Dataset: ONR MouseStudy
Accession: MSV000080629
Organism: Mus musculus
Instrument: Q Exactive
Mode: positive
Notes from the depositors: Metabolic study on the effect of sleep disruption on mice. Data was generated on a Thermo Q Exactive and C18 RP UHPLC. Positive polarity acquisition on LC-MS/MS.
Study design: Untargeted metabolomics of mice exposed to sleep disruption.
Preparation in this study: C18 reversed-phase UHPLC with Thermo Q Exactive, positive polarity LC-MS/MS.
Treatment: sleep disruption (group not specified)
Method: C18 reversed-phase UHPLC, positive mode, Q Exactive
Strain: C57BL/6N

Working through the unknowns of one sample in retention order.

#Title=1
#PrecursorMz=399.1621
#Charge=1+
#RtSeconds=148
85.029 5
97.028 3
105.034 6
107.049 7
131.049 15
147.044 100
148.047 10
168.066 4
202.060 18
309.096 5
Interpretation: Fragments with one fitting formula: 85.029 C4H5O2+. No confident formula. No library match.

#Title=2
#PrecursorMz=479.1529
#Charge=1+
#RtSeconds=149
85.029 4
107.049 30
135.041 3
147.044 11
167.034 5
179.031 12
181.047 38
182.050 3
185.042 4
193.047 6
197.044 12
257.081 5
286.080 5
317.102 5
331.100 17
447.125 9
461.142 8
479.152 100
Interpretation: Precursor loses H2O to 461.142, CH4O to 447.125, C6H10O5 to 317.102. Likely formula C21H28O11 ([M+Na]+, ion C21H28NaO11+). Likely class: Cinnamic acids and derivatives. Another ion of the same compound would help confirm this. Estimated probability 0.89.

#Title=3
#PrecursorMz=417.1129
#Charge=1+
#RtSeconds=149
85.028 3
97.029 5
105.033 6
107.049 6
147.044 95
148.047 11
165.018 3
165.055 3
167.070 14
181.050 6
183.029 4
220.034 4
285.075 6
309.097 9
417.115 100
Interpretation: Candidate ion formulas, none certain: C16H21N2O11+ (score 0.31, explains 95%). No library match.

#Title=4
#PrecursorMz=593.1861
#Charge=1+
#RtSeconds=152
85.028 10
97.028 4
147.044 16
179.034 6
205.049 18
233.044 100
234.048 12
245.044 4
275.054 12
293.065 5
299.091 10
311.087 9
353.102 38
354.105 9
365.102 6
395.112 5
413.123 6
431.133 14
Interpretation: Precursor loses C6H10O5 to 431.133. Assigned ions: 353.102 C20H17O6+, 233.044 C12H9O5+, 205.049 C11H9O4+. Likely formula C28H32O14 ([M+H]+, ion C28H33O14+). Estimated probability 0.84.

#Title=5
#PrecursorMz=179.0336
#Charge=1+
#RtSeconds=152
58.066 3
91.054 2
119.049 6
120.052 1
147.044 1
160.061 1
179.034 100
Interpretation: Likely formula C9H6O4 ([M+H]+, ion C9H7O4+). Estimated probability 0.86.

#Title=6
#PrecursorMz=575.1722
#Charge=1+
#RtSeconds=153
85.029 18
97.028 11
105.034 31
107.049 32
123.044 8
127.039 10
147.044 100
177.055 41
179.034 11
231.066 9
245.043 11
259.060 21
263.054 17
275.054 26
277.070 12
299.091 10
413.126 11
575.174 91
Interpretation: Fragments with one fitting formula: 85.029 C4H5O2+. Candidate ion formulas, none certain: C28H31O13+ (score 0.19, explains 100%); C23H31N2O15+ (score 0.11, explains 100%). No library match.

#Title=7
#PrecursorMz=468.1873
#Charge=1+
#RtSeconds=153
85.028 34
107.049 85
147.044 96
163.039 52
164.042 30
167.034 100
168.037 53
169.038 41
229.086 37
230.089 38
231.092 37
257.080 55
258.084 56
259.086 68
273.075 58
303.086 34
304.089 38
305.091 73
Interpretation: Main product ions: 273.075 C15H13O5+, 257.080 C15H13O4+, 167.034 C8H7O4+, 107.049 C7H7O+. Best ion formula, uncertain: C22H30NO10+. Estimated probability 0.57.

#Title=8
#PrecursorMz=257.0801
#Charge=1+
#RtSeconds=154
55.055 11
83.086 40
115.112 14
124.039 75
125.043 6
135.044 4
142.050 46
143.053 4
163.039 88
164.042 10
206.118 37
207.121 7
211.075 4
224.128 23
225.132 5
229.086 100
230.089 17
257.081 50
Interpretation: Precursor loses CO to 229.086. Fragments: 229.086 C14H13O3+, 163.039 C9H7O3+. Best ion formula, uncertain: C15H13O4+.

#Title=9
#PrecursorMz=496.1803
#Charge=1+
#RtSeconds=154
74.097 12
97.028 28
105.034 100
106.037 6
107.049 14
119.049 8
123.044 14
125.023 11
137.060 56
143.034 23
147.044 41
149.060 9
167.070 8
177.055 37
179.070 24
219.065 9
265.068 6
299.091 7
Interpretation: Assigned ions: 177.055 C10H9O3+, 137.060 C8H9O2+, 105.034 C7H5O+, 97.028 C5H5O2+. Best ion formula, uncertain: C23H30NO11+. Estimated probability 0.61.

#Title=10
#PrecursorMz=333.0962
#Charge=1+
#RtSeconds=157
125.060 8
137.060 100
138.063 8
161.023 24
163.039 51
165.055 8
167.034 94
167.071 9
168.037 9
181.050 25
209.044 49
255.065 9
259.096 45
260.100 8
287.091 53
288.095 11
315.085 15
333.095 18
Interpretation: Precursor loses H2O to 315.085, CH2O2 to 287.091, C2H2O3 to 259.096. Assigned ions: 287.091 C16H15O5+, 167.034 C8H7O4+, 137.060 C8H9O2+. [M+H]+ of C17H16O7; a weak lead is 3,4',5-Trihydroxy-3',7-dimethoxyflavanone, COc1cc(O)c2c(c1)OC(c1ccc(O)c(OC)c1)C(O)C2=O or something close to it. Likely class: Flavonoids. Estimated probability 0.51.
Candidates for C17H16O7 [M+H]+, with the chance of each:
  0.19 Blumeatin B, COc1cc(O)c2c(c1)OC(c1ccc(OC)c(O)c1)C(O)C2=O
  0.08 3,4',5-Trihydroxy-3',7-dimethoxyflavanone, COc1cc(O)c2c(c1)OC(c1ccc(O)c(OC)c1)C(O)C2=O
  0.73 something else

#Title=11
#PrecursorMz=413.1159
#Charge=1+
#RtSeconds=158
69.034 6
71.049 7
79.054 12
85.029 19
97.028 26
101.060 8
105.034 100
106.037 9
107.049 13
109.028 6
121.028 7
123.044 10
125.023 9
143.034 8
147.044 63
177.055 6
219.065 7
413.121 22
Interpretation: Fragments with one fitting formula: 85.029 C4H5O2+, 79.054 C6H7+, 69.034 C4H5O+. Candidate ion formulas, none certain: C21H21N2O5S+ (score 0.28, explains 100%). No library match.

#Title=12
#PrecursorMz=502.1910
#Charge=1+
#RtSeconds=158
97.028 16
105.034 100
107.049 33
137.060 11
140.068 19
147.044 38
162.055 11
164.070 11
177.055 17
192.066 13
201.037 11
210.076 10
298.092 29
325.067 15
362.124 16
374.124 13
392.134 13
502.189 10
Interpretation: Fragments: 107.049 C7H7O+, 105.034 C7H5O+. Best ion formula, uncertain: C22H32NO12+. Estimated probability 0.59.

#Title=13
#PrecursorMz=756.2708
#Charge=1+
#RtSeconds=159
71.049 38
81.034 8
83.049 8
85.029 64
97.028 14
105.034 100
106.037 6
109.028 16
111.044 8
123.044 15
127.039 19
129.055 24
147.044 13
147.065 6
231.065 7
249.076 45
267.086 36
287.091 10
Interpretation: Peaks explained: 267.086 C13H15O6+, 249.076 C13H13O5+, 129.055 C6H9O3+, 105.034 C7H5O+, 85.029 C4H5O2+, 71.049 C4H7O+. Likely formula C34H42O18 ([M+NH4]+, ion C34H46NO18+). Estimated probability 0.81.
Candidates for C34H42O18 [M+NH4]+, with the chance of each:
  0.31 COC(=O)C(OC1OC(C)C(O)C(O)C1O)C(OC1OC(CO)C(OC(=O)c2ccccc2)C(OC(Cc2ccccc2)C(=O)O)C1O)C(=O)OC
  0.17 COC(=O)C(OC1OC(C)C(O)C(O)C1O)C(OC1OC(CO)C(O)C(OC(Cc2ccccc2)C(=O)O)C1OC(=O)c1ccccc1)C(=O)OC
  0.52 something else

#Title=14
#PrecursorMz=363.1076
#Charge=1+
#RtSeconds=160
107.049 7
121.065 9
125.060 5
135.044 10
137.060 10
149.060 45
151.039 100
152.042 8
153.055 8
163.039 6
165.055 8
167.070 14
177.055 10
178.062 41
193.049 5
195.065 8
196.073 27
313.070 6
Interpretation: Fragment formulas: 177.055 C10H9O3+, 167.070 C9H11O3+, 151.039 C8H7O3+, 149.060 C9H9O2+, 137.060 C8H9O2+, 135.044 C8H7O2+. Likely formula C18H18O8 ([M+H]+, ion C18H19O8+). Estimated probability 0.88.
Candidates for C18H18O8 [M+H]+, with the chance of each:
  0.18 COc1cc(C(=O)C(CO)Oc2ccc(C(=O)O)cc2OC)ccc1O (in silico)
  0.82 something else

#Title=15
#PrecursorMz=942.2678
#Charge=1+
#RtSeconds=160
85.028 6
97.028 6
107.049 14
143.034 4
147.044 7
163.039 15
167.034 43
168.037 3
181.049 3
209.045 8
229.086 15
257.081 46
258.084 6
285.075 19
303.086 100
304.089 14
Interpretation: Best ion formula, uncertain: C44H48NO22+. Another ion of the same compound would help confirm this. Estimated probability 0.72.

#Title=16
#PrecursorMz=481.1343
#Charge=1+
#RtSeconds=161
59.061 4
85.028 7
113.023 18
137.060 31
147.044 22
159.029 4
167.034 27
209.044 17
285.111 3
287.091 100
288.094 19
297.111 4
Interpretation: Fragments with one fitting formula: 113.023 C5H5O3+, 85.028 C4H5O2+. No confident formula. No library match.

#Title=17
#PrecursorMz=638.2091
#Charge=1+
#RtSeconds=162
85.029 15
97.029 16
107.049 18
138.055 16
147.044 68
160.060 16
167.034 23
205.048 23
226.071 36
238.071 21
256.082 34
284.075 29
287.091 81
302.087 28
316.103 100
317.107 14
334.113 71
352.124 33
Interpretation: Best ion formula, uncertain: C33H33N3NaO9+. Another ion of the same compound would help confirm this. Estimated probability 0.56.

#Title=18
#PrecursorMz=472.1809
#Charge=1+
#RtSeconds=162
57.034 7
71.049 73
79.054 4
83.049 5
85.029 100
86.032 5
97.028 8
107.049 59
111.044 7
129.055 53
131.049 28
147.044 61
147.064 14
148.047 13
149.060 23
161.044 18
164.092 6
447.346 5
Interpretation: Peaks explained: 129.055 C6H9O3+, 107.049 C7H7O+, 85.029 C4H5O2+, 71.049 C4H7O+. Best ion formula, uncertain: C21H30NO11+. Estimated probability 0.87.

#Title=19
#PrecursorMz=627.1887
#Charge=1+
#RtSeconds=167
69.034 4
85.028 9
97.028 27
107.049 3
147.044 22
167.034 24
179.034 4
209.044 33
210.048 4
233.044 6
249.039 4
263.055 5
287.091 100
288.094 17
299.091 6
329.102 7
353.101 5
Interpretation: Fragments with one fitting formula: 85.028 C4H5O2+. Candidate ion formulas, none certain: C28H35O16+ (score 0.33, explains 97%); C26H36NaO16+ (score 0.17, explains 97%); C23H35N2O18+ (score 0.12, explains 100%). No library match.

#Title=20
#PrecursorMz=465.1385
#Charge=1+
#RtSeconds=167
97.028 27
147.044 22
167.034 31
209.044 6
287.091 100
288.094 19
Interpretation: Best ion formula, uncertain: C22H25O11+. Another ion of the same compound would help confirm this. Estimated probability 0.89.

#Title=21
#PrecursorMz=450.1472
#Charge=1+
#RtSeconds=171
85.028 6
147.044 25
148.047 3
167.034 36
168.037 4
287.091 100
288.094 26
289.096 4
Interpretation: Likely formula C22H24O10 ([M+H]+, ion C22H25O10+). Likely class: Flavonoids. The selected precursor is its M+1 isotope peak. Estimated probability 0.82.

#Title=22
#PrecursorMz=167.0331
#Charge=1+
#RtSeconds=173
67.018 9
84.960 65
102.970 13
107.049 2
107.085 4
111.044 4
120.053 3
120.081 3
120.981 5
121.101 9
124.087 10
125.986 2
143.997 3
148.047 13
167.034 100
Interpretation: Likely calcium adduct ion: CaC3H10N3ONa+. Estimated probability 0.67.

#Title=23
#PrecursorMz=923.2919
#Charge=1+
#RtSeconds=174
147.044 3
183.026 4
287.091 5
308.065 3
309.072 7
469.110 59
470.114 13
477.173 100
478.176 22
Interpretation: Best ion formula, uncertain: C44H52NaO20+. Another ion of the same compound would help confirm this. Estimated probability 0.52.

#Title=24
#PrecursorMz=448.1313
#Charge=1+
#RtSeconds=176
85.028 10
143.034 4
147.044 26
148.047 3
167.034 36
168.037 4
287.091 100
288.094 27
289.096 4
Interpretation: Fragments with one fitting formula: 85.028 C4H5O2+. No confident formula. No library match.

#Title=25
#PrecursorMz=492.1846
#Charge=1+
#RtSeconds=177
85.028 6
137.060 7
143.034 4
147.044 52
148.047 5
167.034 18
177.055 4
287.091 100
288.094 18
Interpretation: Assigned ions: 287.091 C16H15O5+, 167.034 C8H7O4+. Best ion formula, uncertain: C24H30NO10+. Estimated probability 0.87.
